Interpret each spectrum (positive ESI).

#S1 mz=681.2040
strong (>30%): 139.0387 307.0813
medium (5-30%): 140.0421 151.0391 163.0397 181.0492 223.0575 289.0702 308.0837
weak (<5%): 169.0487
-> Ion formula probably C31H37O17+. Retention time: 0.7 min.
Peak formulas, by exact mass: 139.0387 C7H7O3+ | 151.0391 C8H7O3+ | 169.0487 C8H9O4+ | 181.0492 C9H9O4+ | 289.0702 C15H13O6+ | 307.0813 C15H15O7+

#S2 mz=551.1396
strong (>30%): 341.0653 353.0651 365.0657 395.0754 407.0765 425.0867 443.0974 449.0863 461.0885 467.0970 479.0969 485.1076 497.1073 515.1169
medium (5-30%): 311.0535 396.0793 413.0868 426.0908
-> C25H27O14+; most likely C25H26O14 as [M+H]+. No structure assigned. Retention time: 3.6 min.
Peak formulas, by exact mass: 311.0535 C17H11O6+ | 341.0653 C18H13O7+ | 353.0651 C19H13O7+ (C6H14O7 lost) | 407.0765 C22H15O8+ (C3H12O6 lost) | 413.0868 C21H17O9+ (C4H10O5 lost) | 425.0867 C22H17O9+ (C3H10O5 lost) | 443.0974 C22H19O10+ (C3H8O4 lost) | 449.0863 C24H17O9+ (CH10O5 lost) | 467.0970 C24H19O10+ (CH8O4 lost) | 479.0969 C25H19O10+ (H8O4 lost) | 485.1076 C24H21O11+ (CH6O3 lost) | 497.1073 C25H21O11+ (3 H2O lost) | 515.1169 C25H23O12+ (2 H2O lost)
Ranked candidates for C25H26O14 [M+H]+: 6,8-Di-C-arabionopyranosylluteolin, O=c1cc(-c2ccc(O)c(O)c2)oc2c(C3OCC(O)C(O)C3O)c(O)c(C3OCC(O)C(O)C3O)c(O)c12: 20% | other: 80%

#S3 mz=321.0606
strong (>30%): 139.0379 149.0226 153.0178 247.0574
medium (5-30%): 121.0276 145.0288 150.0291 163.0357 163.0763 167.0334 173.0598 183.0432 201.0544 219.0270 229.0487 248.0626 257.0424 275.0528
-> [M+H]+ of C15H12O8; best candidate, uncertain: Dihydromyricetin, O=C1c2c(O)cc(O)cc2OC(c2cc(O)c(O)c(O)c2)C1O. Class: Flavonoids. Retention time: 2.8 min.
Peak formulas, by exact mass: 121.0276 C7H5O2+ | 139.0379 C7H7O3+ (C8H6O5 lost) | 145.0288 C9H5O2+ (C6H8O6 lost) | 149.0226 C8H5O3+ (C7H8O5 lost) | 153.0178 C7H5O4+ (C8H8O4 lost) | 167.0334 C8H7O4+ (C7H6O4 lost) | 173.0598 C11H9O2+ (C4H4O6 lost) | 183.0432 C12H7O2+ (C3H6O6 lost) | 201.0544 C12H9O3+ (C3H4O5 lost) | 219.0270 C11H7O5+ (C4H6O3 lost) | 229.0487 C13H9O4+ (C2H4O4 lost) | 257.0424 C14H9O5+ (CH2O2 + H2O lost) | 275.0528 C14H11O6+ (CH2O2 lost)
Ranked candidates for C15H12O8 [M+H]+: Dihydromyricetin, O=C1c2c(O)cc(O)cc2OC(c2cc(O)c(O)c(O)c2)C1O: 64% | O=C1C(O)c2c(O)cc(O)cc2OC1c1ccc(O)c(O)c1O: 15% | O=C1c2c(O)cc(O)cc2OC(c2cc(O)c(O)cc2O)C1O: 5% | O=C1c2c(O)cc(O)cc2OC(c2c(O)cc(O)cc2O)C1O: 5% | other: 11%

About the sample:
Organism or sample type: Camellia sinensis
Mass spectrometer: maXis
Preparation in this study: Tea brewed in hot water or dry leaves extracted in ethanol-water (FoodOmics protocol); C18 reversed-phase UHPLC, Bruker maXis Impact HD, ESI positive mode, MS and MS/MS.
Sample metadata: strain: Green tea; material: dry tea leaves; extract: ethanol-water (19:1); brand: Higghing &; method: C18 RP-UHPLC, maXis Impact HD, ESI positive; treatment: no brewing (dry leaves)
Project: Sytem wide MS class 2018 Food group 5 tea
